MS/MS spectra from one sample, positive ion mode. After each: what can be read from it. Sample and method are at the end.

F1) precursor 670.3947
50-100%: m/z 109.1015 [C8H13+],127.0391 [C6H7O3+],537.3580 [C34H49O5+]
20-50%: m/z 93.0704 [C7H9+],95.0859 [C7H11+],107.0859 [C8H11+],119.0854 [C9H11+],121.1011 [C9H13+],129.0547 [C6H9O3+],131.0854 [C10H11+],133.1016 [C10H13+],157.1012 [C12H13+],161.0961 [C11H13O+],163.1113 [C11H15O+],167.1423 [C11H19O+],173.0958 [C12H13O+],173.1324 [C13H17+],175.1117 [C12H15O+],199.1118 [C14H15O+],217.1232 [C14H17O2+],255.1736 [C18H23O+],267.1571
-> Best ion formula, uncertain: C38H56NO9+. Estimated probability 0.57. Retention time: 409 s.

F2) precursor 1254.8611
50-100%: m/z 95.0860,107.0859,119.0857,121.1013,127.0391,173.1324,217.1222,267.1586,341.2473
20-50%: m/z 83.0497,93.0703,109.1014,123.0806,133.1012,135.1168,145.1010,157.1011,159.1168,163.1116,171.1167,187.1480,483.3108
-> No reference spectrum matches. No formula scored well. Low-mass fragments fit 173.1324 C13H17+, 171.1167 C13H15+, 159.1168 C12H15+, 157.1011 C12H13+, 145.1010 C11H13+, 135.1168 C10H15+, 133.1012 C10H13+, 127.0391 C6H7O3+, 123.0806 C8H11O+, 121.1013 C9H13+, 119.0857 C9H11+, 109.1014 C8H13+, 107.0859 C8H11+, 95.0860 C7H11+, 93.0703 C7H9+, 83.0497 C5H7O+. Retention time: 413 s.

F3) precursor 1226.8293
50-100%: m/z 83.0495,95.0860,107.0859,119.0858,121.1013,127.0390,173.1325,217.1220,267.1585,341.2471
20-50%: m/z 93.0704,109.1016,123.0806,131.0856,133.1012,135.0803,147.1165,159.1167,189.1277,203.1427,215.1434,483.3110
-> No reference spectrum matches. No formula scored well. Low-mass fragments fit 173.1325 C13H17+, 159.1167 C12H15+, 147.1165 C11H15+, 133.1012 C10H13+, 131.0856 C10H11+, 123.0806 C8H11O+, 121.1013 C9H13+, 119.0858 C9H11+, 109.1016 C8H13+, 107.0859 C8H11+, 95.0860 C7H11+, 93.0704 C7H9+, 83.0495 C5H7O+. Retention time: 413 s.

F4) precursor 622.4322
50-100%: m/z 83.0497 [C5H7O+],93.0703 [C7H9+],95.0859 [C7H11+],107.0858 [C8H11+],109.1015 [C8H13+],119.0857 [C9H11+],121.1013 [C9H13+],127.0390 [C6H7O3+],173.1324 [C13H17+],217.1222 [C14H17O2+],267.1587 [C15H23O4+]
20-50%: m/z 123.0806 [C8H11O+],131.0857 [C10H11+],133.1013 [C10H13+],135.1167 [C10H15+],145.1011 [C11H13+],147.1168 [C11H15+],157.1009 [C12H13+],163.1114 [C11H15O+],171.1167 [C13H15+],189.1273 [C13H17O+],483.3103
-> Ion C35H60NO8+, likely [M+NH4]+ of C35H56O8; structure open. Estimated probability 0.82. Retention time: 411 s.

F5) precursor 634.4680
50-100%: m/z 107.0858 [C8H11+],109.1016 [C8H13+],467.3155
20-50%: m/z 95.0860 [C7H11+],109.0651 [C7H9O+],119.0857 [C9H11+],121.1013 [C9H13+],125.0962 [C8H13O+],133.1013 [C10H13+],135.0805 [C9H11O+],137.0961 [C9H13O+],147.1168 [C11H15+],159.1168 [C12H15+],161.0961 [C11H13O+],173.1324 [C13H17+],175.1119 [C12H15O+],187.1480 [C14H19+],521.3629 [C34H49O4+],539.3738 [C34H51O5+]
5-20%: m/z 123.0807 [C8H11O+],145.1009 [C11H13+],201.1272 [C14H17O+]
-> Best ion formula, uncertain: C37H64NO7+. Estimated probability 0.74. Retention time: 416 s.

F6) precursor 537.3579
50-100%: m/z 109.1015 [C8H13+],537.3569 [C34H49O5+ precursor]
20-50%: m/z 93.0704 [C7H9+],119.0857 [C9H11+],127.0390 [C6H7O3+],133.1010 [C10H13+],137.0959 [C9H13O+],231.1734 [C16H23O+]
5-20%: m/z 91.0547 [C7H7+],95.0860 [C7H11+],107.0859 [C8H11+],110.0731,121.0649 [C8H9O+],121.1013 [C9H13+],123.0805 [C8H11O+],129.0548 [C6H9O3+],137.0598 [C8H9O2+],145.1013 [C11H13+],147.0804 [C10H11O+],159.1170 [C12H15+],173.0962 [C12H13O+],173.1324 [C13H17+]
-> Best ion formula, uncertain: C34H49O5+. Estimated probability 0.78. Retention time: 410 s.

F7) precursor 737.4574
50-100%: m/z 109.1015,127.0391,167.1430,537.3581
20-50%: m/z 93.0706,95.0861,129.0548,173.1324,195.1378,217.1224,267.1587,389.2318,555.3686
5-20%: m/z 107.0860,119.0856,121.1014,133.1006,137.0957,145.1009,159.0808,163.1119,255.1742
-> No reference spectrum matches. Ranked ion formulas (unconfirmed): C42H66NaO9+ (score 0.10, explains 100%). Low-mass fragments fit 173.1324 C13H17+, 163.1119 C11H15O+, 145.1009 C11H13+, 133.1006 C10H13+, 129.0548 C6H9O3+, 127.0391 C6H7O3+, 121.1014 C9H13+, 119.0856 C9H11+, 109.1015 C8H13+, 107.0860 C8H11+, 95.0861 C7H11+, 93.0706 C7H9+. Retention time: 408 s.

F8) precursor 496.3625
50-100%: m/z 141.1274 [C9H17O+]
20-50%: m/z 85.0654 [C5H9O+],85.1017 [C6H13+],123.1171 [C9H15+],149.0233 [C8H5O3+]
5-20%: m/z 76.8759,81.0704 [C6H9+],159.1380 [C9H19O2+],455.3126
0-5%: m/z 167.0335 [C8H7O4+]
-> Best ion formula, uncertain: C28H50NO6+. Estimated probability 0.72. Retention time: 410 s.

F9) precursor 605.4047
50-100%: m/z 83.0497 [C5H7O+],93.0704 [C7H9+],95.0860 [C7H11+],107.0860 [C8H11+],119.0858 [C9H11+],121.1015 [C9H13+],127.0390 [C6H7O3+],133.1013 [C10H13+],173.1324 [C13H17+]
20-50%: m/z 81.0704 [C6H9+],109.0650 [C7H9O+],109.1016 [C8H13+],123.0806 [C8H11O+],131.0855 [C10H11+],145.1011 [C11H13+],147.1170 [C11H15+],157.1012 [C12H13+],159.1170 [C12H15+],163.1118 [C11H15O+],171.1169 [C13H15+],217.1220 [C14H17O2+],267.1584 [C15H23O4+]
-> Ion C35H57O8+, likely [M+H]+ of C35H56O8; structure open. Estimated probability 0.78. Retention time: 414 s.

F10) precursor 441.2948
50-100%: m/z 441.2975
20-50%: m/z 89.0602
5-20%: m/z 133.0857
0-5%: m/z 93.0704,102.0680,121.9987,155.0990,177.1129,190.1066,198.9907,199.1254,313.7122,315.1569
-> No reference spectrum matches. No formula scored well. Low-mass fragments fit 93.0704 C7H9+, 89.0602 C4H9O2+. Retention time: 410 s.

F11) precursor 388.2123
50-100%: m/z 163.0754 [C10H11O2+]
5-20%: m/z 89.0602,105.0338 [C7H5O+]
-> Best ion formula, uncertain: C22H30NO5+. Estimated probability 0.90. Retention time: 404 s.

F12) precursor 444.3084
50-100%: m/z 199.0730 [C6H16O5P+],299.1617 [C12H28O6P+],399.2509 [C18H40O7P+]
20-50%: m/z 101.0965 [C6H13O+]
5-20%: m/z 83.0862 [C6H11+],89.0603 [C4H9O2+],98.9846 [H4O4P+],143.0105 [C2H8O5P+],151.0966 [C6H15O4+],347.3169 [C20H43O4+]
-> Ion C20H47NO7P+, likely [M+NH4]+ of C20H43O7P; structure open. Estimated probability 0.84. Retention time: 403 s.
Chance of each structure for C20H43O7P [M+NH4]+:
- CCCCCCOCCOP(=O)(OCCOCCCC)OCCOCCCC (in silico): 0.10
- other: 0.90

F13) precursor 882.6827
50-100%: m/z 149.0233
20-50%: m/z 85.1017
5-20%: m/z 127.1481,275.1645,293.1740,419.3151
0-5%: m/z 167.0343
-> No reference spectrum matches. No formula scored well. Low-mass fragments fit 127.1481 C9H19+, 85.1017 C6H13+. Retention time: 408 s.

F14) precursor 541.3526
50-100%: m/z 83.0497 [C5H7O+],95.0860 [C7H11+],107.0859 [C8H11+],119.0858 [C9H11+],121.1014 [C9H13+],173.1325 [C13H17+]
20-50%: m/z 81.0705 [C6H9+],91.0547 [C7H7+],93.0704 [C7H9+],105.0703 [C8H9+],109.0652 [C7H9O+],109.1015 [C8H13+],131.0857 [C10H11+],133.1011 [C10H13+],135.0806 [C9H11O+],145.1012 [C11H13+],147.1168 [C11H15+],149.0960 [C10H13O+],157.1012 [C12H13+],159.1169 [C12H15+],171.1169 [C13H15+],357.2058 [C22H29O4+]
-> Ion C33H49O6+, likely [M+H]+ of C33H48O6; structure open. Estimated probability 0.71. Retention time: 413 s.
Chance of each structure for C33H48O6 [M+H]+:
- Leptomycin, CCC(C=CC1OC(=O)C=CC1C)=CC(C)CC=CC(C)=CC(C)C(=O)C(C)C(O)C(C)CC(C)=CC(=O)O: 0.19
- other: 0.81

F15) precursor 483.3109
50-100%: m/z 93.0704 [C7H9+],127.0391 [C6H7O3+],442.3001
20-50%: m/z 81.0705 [C6H9+],83.0497 [C5H7O+],91.0546 [C7H7+],95.0859 [C7H11+],107.0858 [C8H11+],119.0858 [C9H11+],123.0805 [C8H11O+],129.0544 [C6H9O3+],131.0858 [C10H11+],133.1011 [C10H13+],137.0597 [C8H9O2+],145.1007 [C11H13+],157.1013 [C12H13+],159.1165 [C12H15+],163.1116 [C11H15O+],173.1325 [C13H17+],185.1324 [C14H17+],189.1280 [C13H17O+],483.3122 [C30H43O5+ precursor]
-> The ion is C30H43O5+. Estimated probability 0.96. Retention time: 411 s.

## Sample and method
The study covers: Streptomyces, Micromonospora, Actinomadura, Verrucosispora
Acquired on: Q Exactive
Sample metadata: extract: ethyl acetate; time: 7 days; medium: medium A1; method: Q Exactive, C18, positive mode; strain: PTE-052; material: bacterial culture crude extract
Study: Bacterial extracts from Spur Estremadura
